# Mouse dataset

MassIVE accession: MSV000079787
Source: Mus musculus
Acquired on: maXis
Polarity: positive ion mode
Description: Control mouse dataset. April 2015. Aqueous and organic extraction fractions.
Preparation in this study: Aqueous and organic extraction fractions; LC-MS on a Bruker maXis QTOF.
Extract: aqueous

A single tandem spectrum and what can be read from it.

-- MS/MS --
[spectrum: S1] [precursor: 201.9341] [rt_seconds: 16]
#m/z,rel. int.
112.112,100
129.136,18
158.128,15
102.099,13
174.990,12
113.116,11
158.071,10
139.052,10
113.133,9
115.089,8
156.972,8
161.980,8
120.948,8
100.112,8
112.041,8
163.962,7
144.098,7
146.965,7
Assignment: No formula scored well. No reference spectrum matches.
